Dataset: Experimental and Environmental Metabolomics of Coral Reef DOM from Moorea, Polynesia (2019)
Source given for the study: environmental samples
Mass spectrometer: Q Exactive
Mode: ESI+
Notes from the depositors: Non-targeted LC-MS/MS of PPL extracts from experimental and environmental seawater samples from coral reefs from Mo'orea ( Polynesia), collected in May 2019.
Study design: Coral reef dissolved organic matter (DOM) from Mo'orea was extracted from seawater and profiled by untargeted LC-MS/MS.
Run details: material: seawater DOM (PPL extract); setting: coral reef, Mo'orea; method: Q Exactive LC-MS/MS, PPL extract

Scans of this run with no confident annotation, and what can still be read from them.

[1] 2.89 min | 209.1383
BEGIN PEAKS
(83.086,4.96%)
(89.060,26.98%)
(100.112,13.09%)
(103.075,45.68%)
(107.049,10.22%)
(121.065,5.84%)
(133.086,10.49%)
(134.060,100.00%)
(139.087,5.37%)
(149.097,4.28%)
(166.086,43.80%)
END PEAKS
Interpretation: Tentative composition C9H21O5+. Much of the strong signal is not assigned to this ion.

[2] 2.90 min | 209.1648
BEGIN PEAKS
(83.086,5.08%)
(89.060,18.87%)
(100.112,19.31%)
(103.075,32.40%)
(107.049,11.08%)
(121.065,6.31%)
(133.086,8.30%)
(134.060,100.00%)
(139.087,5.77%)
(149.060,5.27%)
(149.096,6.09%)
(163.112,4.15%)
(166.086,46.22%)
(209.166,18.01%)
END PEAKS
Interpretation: Tentative composition C12H21N2O+. A better scan would help confirm this. Much of the strong signal is not assigned to this ion.

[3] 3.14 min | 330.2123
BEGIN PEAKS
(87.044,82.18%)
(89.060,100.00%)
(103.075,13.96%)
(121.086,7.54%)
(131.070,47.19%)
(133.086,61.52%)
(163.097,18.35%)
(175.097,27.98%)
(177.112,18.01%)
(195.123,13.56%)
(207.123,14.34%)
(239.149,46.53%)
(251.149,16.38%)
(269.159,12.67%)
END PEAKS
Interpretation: Likely formula C13H28O8 ([M+NH4]+, ion C13H32NO8+). Confidence 0.80.
Ranked candidates for C13H28O8 [M+NH4]+: OCCOCCOCCOCCOCCOCC(O)CO (0.06); COC(O)COCCOCCOCCOCCOCCO (0.05); not listed (0.89)
Peaks: m/z 87.044 C4H7O2+; m/z 89.060 C4H9O2+; m/z 103.075 C5H11O2+; m/z 121.086 C5H13O3+; m/z 131.070 C6H11O3+; m/z 133.086 C6H13O3+; m/z 163.097 C7H15O4+; m/z 175.097 C8H15O4+; m/z 177.112 C8H17O4+; m/z 195.123 C8H19O5+; m/z 239.149 C10H23O6+ (loss of C3H9NO2); m/z 251.149 C11H23O6+ (loss of C2H9NO2); m/z 269.159 C11H25O7+ (loss of C2H7NO)

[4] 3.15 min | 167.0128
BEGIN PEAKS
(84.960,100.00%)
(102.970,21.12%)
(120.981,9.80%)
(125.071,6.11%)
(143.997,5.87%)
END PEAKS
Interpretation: Reads as inorganic or metal-containing ion. Confidence 0.80.

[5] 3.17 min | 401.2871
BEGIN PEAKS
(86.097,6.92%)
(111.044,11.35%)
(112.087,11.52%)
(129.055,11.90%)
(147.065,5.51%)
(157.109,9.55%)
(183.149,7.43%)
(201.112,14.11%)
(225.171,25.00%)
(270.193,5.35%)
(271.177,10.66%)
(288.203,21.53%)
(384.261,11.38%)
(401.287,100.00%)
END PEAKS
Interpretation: [M+H]+ of C18H36N6O4; a weak lead is Arg-Ile-Ile, CCC(C)C(NC(=O)C(NC(=O)C(N)CCCN=C(N)N)C(C)CC)C(=O)O or something close to it. Confidence 0.52.
Ranked candidates for C18H36N6O4 [M+H]+: Arg-Ile-Ile, CCC(C)C(NC(=O)C(NC(=O)C(N)CCCN=C(N)N)C(C)CC)C(=O)O (0.11); not listed (0.89)
Peaks: m/z 86.097 C5H12N+; m/z 111.044 C6H7O2+; m/z 112.087 C5H10N3+; m/z 129.055 C6H9O3+; m/z 147.065 C6H11O4+; m/z 157.109 C6H13N4O+; m/z 183.149 C10H19N2O+; m/z 201.112 C10H17O4+; m/z 225.171 C11H21N4O+; m/z 270.193 C12H24N5O2+; m/z 271.177 C12H23N4O3+; m/z 288.203 C12H26N5O3+; m/z 384.261 C18H34N5O4+ (loss of NH3); m/z 401.287 C18H37N6O4+ (precursor)

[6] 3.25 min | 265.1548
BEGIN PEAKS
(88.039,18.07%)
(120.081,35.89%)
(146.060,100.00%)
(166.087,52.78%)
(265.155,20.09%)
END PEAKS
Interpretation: Likely formula C14H20N2O3 ([M+H]+, ion C14H21N2O3+). Confidence 0.70.
Peaks: m/z 88.039 C3H6NO2+; m/z 120.081 C8H10N+; m/z 146.060 C9H8NO+; m/z 166.087 C9H12NO2+ (loss of C5H9NO); m/z 265.155 C14H21N2O3+ (precursor)

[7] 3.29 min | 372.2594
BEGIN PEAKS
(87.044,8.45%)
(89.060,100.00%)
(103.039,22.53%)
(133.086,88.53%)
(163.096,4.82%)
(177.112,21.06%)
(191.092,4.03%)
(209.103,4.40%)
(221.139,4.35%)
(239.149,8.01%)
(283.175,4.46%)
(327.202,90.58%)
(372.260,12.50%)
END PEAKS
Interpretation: Likely formula C16H34O8 ([M+NH4]+, ion C16H38NO8+). Confidence 0.86.
Ranked candidates for C16H34O8 [M+NH4]+: CCOCCOCCOCCOCCOCCOCCOCCO (0.30); CCC(O)COCCOCCOCCOCCOCCOCCO (0.05); not listed (0.65)
Peaks: m/z 87.044 C4H7O2+; m/z 89.060 C4H9O2+; m/z 103.039 C4H7O3+; m/z 133.086 C6H13O3+; m/z 163.096 C7H15O4+; m/z 177.112 C8H17O4+; m/z 191.092 C8H15O5+; m/z 239.149 C10H23O6+; m/z 283.175 C12H27O7+ (loss of C4H11NO); m/z 327.202 C14H31O8+ (loss of C2H7N); m/z 372.260 C16H38NO8+ (precursor)

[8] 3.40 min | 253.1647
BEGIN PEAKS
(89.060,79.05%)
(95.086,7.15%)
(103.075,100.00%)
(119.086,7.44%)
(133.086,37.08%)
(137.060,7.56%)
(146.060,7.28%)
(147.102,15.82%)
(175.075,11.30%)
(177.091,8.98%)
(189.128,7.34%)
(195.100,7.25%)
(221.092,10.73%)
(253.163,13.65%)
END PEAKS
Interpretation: Likely 2,5,8,11,14-Pentaoxahexadecan-16-ol, COCCOCCOCCOCCOCCO (C11H24O6, [M+H]+). Confidence 0.77.
Ranked candidates for C11H24O6 [M+H]+: 2,5,8,11,14-Pentaoxahexadecan-16-ol, COCCOCCOCCOCCOCCO (0.77); not listed (0.23)
Peaks: m/z 89.060 C4H9O2+; m/z 95.086 C7H11+; m/z 103.075 C5H11O2+; m/z 119.086 C9H11+; m/z 133.086 C6H13O3+; m/z 137.060 C8H9O2+; m/z 147.102 C7H15O3+; m/z 253.163 C11H25O6+ (precursor)
